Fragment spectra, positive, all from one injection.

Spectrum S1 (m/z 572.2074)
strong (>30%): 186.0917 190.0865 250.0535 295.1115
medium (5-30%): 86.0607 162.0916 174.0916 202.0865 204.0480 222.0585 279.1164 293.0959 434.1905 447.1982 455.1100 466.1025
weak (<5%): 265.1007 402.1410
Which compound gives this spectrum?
By mass alone: 86.0607 C4H8NO+. Tentative formulas, best first: C28H34N3O8S+ 0.12. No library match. Observed at 1332 s.

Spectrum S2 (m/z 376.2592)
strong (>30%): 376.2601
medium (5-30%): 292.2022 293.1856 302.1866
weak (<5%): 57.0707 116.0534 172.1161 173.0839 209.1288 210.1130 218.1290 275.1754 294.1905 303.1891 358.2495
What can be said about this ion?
[M+H]+ of C21H33N3O3, probably CC(C)(C)C(=O)Nc1cc(NC(=O)C(C)(C)C)cc(NC(=O)C(C)(C)C)c1. Observed at 1333 s.
Structure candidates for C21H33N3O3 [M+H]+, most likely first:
  CC(C)(C)C(=O)Nc1cc(NC(=O)C(C)(C)C)cc(NC(=O)C(C)(C)C)c1, p=0.76
  other, p=0.24
Fragment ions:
  57.0707 C4H9+ (*C(C)(C)C)
  209.1288 C11H17N2O2+
  292.2022 C16H26N3O2+ (*Nc1cc(NC(=O)C(C)(C)C)cc(NC(=O)C(C)(C)C)c1)
  302.1866 C17H24N3O2+
  358.2495 C21H32N3O2+
  376.2601 C21H34N3O3+ precursor

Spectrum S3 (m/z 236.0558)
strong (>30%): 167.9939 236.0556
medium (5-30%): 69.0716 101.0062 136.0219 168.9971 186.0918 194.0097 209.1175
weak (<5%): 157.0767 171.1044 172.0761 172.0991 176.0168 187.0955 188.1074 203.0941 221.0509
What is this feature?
Mass differences fit C3H6 to 194.0097, C5H8 to 167.9939. Tentative formulas, best first: C11H10NO5+ 0.43; C12H14NS2+ 0.14. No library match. Observed at 1333 s.

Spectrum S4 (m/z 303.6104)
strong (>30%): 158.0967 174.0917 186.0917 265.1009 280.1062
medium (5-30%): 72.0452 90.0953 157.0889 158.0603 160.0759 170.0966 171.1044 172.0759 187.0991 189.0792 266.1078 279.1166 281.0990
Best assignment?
By mass alone: 72.0452 C3H6NO+. No formula scored well. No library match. Observed at 1334 s.

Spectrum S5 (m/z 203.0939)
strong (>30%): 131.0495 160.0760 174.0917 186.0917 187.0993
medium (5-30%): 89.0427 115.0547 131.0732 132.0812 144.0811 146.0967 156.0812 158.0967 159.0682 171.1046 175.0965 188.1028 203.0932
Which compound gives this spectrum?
By mass alone: 158.0967 C11H12N+, 156.0812 C11H10N+, 146.0967 C10H12N+, 144.0811 C10H10N+, 132.0812 C9H10N+. No formula scored well. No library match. Observed at 1335 s.

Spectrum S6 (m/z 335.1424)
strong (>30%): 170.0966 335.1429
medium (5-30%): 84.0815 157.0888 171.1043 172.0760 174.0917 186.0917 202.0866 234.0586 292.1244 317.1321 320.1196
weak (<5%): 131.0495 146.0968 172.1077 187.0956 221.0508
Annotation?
[M+H]+ of C17H22N2O3S; a weak lead is 1-[5-(dimethylamino)naphthalen-1-yl]sulfonylpiperidin-3-ol, CN(C)c1cccc2c(S(=O)(=O)N3CCCC(O)C3)cccc12 or something close to it. Likely class: Naphthalenes. Observed at 1335 s.
Structure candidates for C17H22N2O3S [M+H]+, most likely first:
  1-[5-(dimethylamino)naphthalen-1-yl]sulfonylpiperidin-3-ol, CN(C)c1cccc2c(S(=O)(=O)N3CCCC(O)C3)cccc12, p=0.41
  1-[5-(dimethylamino)naphthalen-1-yl]sulfonylpiperidin-4-ol, CN(C)c1cccc2c(S(=O)(=O)N3CCC(O)CC3)cccc12, p=0.17
  CN(C)c1cccc2c(S(=O)(=O)N3CCCC3CO)cccc12, p=0.04
  other, p=0.38
Fragment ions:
  84.0815 C5H10N+
  131.0495 C9H7O+
  146.0968 C10H12N+
  157.0888 C11H11N+•
  172.0760 C11H10NO+
  186.0917 C12H12NO+
  202.0866 C12H12NO2+
  234.0586 C12H12NO2S+
  292.1244 C15H20N2O2S+•
  317.1321 C17H21N2O2S+
  320.1196 C16H20N2O3S+•
  335.1429 C17H23N2O3S+ precursor

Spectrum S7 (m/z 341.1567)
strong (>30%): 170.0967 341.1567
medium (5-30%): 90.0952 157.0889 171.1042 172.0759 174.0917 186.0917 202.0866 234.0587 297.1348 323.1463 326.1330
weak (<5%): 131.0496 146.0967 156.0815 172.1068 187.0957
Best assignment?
Mass differences fit H2O to 323.1463. No formula scored well. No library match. Observed at 1335 s.

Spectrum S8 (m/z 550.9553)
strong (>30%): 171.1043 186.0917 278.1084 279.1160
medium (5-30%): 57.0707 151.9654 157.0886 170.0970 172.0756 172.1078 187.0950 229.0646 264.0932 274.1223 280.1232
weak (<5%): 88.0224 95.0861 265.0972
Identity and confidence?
By mass alone: 57.0707 C4H9+. No formula scored well. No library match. Observed at 1336 s.

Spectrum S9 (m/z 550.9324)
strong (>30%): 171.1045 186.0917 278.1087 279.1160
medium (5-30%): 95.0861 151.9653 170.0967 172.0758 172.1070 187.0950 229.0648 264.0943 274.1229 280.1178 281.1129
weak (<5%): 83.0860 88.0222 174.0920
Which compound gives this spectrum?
By mass alone: 95.0861 C7H11+. No formula scored well. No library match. Observed at 1337 s.

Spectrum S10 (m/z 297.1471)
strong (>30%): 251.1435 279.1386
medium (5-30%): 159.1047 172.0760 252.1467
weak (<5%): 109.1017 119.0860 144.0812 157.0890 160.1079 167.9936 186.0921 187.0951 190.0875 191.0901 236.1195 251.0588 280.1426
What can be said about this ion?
Mass differences fit H2O to 279.1386, CH2O2 to 251.1435. No formula scored well. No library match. Observed at 1338 s.

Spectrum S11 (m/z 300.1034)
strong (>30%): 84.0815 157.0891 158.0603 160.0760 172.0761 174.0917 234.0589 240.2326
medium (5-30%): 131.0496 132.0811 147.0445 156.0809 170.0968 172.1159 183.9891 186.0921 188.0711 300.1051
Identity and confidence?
By mass alone: 132.0811 C9H10N+, 84.0815 C5H10N+. Commonly read as 84.0815 (lysine or pipecolate immonium), though other structures fit. No formula scored well. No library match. Observed at 1338 s.

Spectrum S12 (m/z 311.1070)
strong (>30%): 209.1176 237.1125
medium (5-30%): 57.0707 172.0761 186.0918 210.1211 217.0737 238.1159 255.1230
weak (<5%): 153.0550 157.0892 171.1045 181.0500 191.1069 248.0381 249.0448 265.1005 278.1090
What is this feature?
Tentative formulas, best first: C14H19N2O4S+ 0.54. If right, neutral C14H18N2O4S, [M+H]+. Under C14H19N2O4S+: fragments: 248.0381 C12H10NO3S+, 237.1125 C13H17O4+, 209.1176 C12H17O3+, 186.0918 C12H12NO+, 181.0500 C9H9O4+, 172.0761 C11H10NO+, 57.0707 C4H9+. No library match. Observed at 1338 s.

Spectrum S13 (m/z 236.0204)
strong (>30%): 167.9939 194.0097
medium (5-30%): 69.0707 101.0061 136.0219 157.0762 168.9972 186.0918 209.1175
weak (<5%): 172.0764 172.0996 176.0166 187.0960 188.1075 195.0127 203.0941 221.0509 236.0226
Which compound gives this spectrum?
Tentative composition C11H10NOS2+. Observed at 1339 s.
Fragment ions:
  101.0061 C4H5OS+
  136.0219 C7H6NS+
  167.9939 C7H6NS2+
  194.0097 C9H8NS2+
  236.0226 C11H10NOS2+ precursor

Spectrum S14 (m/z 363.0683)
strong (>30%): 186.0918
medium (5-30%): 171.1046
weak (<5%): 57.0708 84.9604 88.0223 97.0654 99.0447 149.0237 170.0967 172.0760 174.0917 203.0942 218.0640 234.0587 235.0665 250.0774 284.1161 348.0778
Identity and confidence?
Tentative formulas, best first: C13H19N2O6S2+ 0.48; C16H16ClN4O2S+ 0.15. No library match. Observed at 1339 s.

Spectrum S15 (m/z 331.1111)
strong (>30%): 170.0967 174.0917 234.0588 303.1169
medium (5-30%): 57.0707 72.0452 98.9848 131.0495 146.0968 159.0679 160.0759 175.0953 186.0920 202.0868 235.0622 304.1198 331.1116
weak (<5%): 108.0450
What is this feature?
Mass differences fit CO to 303.1169. By mass alone: 146.0968 C10H12N+, 72.0452 C3H6NO+, 57.0707 C4H9+. Tentative formulas, best first: C17H19N2O3S+ 0.46. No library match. Observed at 1340 s.

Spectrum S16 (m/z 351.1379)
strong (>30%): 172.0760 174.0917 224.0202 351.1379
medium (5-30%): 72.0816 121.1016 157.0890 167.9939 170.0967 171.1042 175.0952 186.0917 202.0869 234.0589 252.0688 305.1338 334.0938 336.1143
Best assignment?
C17H23N2O4S+; most likely C17H22N2O4S as [M+H]+. No structure assigned. Likely class: Naphthalenes. Observed at 1340 s.
Structure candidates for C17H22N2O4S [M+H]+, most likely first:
  CC(C)C(NS(=O)(=O)c1cccc2c(N(C)C)cccc12)C(=O)O, p=0.46
  CCCC(NS(=O)(=O)c1cccc2c(N(C)C)cccc12)C(=O)O, p=0.05
  other, p=0.49
Fragment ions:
  72.0816 C4H10N+
  121.1016 C9H13+
  157.0890 C11H11N+•
  172.0760 C11H10NO+
  186.0917 C12H12NO+
  202.0869 C12H12NO2+
  234.0589 C12H12NO2S+
  305.1338 C16H21N2O2S+
  336.1143 C16H20N2O4S+•
  351.1379 C17H23N2O4S+ precursor

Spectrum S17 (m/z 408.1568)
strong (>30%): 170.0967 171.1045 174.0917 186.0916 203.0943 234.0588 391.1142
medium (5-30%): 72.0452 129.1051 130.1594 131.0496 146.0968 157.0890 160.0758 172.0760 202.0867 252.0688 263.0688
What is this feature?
Tentative composition C19H26N3O5S+. Observed at 1341 s.
Fragment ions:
  72.0452 C3H6NO+
  130.1594 C8H20N+
  131.0496 C9H7O+
  146.0968 C10H12N+
  157.0890 C11H11N+•
  160.0758 C10H10NO+
  172.0760 C11H10NO+
  186.0916 C12H12NO+
  202.0867 C12H12NO2+
  203.0943 C12H13NO2+•
  234.0588 C12H12NO2S+

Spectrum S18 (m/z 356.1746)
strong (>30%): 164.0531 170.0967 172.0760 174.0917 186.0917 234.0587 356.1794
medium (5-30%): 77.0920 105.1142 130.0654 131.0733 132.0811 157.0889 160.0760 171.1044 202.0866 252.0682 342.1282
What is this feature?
By mass alone: 132.0811 C9H10N+, 130.0654 C9H8N+, 105.1142 C3H13N4+. Commonly read as 130.0654 (indole methylene), though other structures fit. No formula scored well. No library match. Observed at 1341 s.

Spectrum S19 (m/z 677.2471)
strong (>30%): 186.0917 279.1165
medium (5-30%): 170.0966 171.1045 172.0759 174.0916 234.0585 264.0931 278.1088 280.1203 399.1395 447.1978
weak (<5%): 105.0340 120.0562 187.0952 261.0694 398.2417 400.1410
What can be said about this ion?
Tentative composition C35H33N8O7+. Observed at 1341 s.
Structure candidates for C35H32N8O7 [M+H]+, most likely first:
  COc1cc(-c2cn(C)c(=O)c3cnccc23)cc(OC)c1CN(C)Cc1cn(-c2ccc3c(c2)C(=O)N(C2CCC(=O)NC2=O)C3=O)nn1, p=0.29
  other, p=0.71
Fragment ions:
  120.0562 C6H6N3+
  172.0759 C11H10NO+
  186.0917 C12H12NO+

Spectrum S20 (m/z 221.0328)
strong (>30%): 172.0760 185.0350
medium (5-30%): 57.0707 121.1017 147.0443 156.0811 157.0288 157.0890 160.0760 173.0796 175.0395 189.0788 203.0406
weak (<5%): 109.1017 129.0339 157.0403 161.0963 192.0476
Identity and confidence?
By mass alone: 57.0707 C4H9+. No formula scored well. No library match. Observed at 1342 s.

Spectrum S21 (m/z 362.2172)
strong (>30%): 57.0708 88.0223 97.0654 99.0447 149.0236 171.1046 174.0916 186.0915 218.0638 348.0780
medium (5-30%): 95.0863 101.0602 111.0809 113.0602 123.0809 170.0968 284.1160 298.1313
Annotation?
By mass alone: 123.0809 C8H11O+, 113.0602 C6H9O2+, 111.0809 C7H11O+, 101.0602 C5H9O2+, 99.0447 C5H7O2+, 97.0654 C6H9O+, 95.0863 C7H11+, 57.0708 C4H9+. No formula scored well. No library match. Observed at 1342 s.

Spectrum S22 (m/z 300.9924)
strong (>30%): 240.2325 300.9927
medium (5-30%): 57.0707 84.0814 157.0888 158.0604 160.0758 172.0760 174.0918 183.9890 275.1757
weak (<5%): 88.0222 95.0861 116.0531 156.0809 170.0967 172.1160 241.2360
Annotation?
By mass alone: 95.0861 C7H11+, 84.0814 C5H10N+, 57.0707 C4H9+. No formula scored well. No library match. Observed at 1343 s.

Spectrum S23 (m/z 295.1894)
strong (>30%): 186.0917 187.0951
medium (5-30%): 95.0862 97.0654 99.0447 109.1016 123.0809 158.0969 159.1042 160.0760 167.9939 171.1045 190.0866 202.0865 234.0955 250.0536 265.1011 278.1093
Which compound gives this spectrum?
By mass alone: 158.0969 C11H12N+, 123.0809 C8H11O+, 109.1016 C8H13+, 99.0447 C5H7O2+, 97.0654 C6H9O+, 95.0862 C7H11+. No formula scored well. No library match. Observed at 1343 s.

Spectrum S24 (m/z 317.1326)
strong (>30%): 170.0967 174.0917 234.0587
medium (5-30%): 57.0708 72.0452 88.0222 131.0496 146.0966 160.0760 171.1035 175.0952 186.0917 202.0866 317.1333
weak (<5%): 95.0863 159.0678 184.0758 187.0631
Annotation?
C17H21N2O2S+; most likely C17H20N2O2S as [M+H]+. No structure assigned. Likely class: Thioethers. A better scan would help confirm this. Observed at 1344 s.
Fragment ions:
  57.0708 C4H9+
  72.0452 C3H6NO+
  88.0222 C3H6NS+
  95.0863 C7H11+
  131.0496 C9H7O+
  146.0966 C10H12N+
  160.0760 C10H10NO+
  184.0758 C12H10NO+
  186.0917 C12H12NO+
  202.0866 C12H12NO2+
  234.0587 C12H12NO2S+
  317.1333 C17H21N2O2S+ precursor

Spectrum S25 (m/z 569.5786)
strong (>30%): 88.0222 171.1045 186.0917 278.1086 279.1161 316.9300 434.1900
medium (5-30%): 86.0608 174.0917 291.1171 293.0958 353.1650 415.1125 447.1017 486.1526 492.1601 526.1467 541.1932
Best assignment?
By mass alone: 86.0608 C4H8NO+. No formula scored well. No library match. Observed at 1344 s.

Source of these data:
Source given for the study: environmental samples
Run details: method: amino acid targeted analysis; material: fracking fluid
Study: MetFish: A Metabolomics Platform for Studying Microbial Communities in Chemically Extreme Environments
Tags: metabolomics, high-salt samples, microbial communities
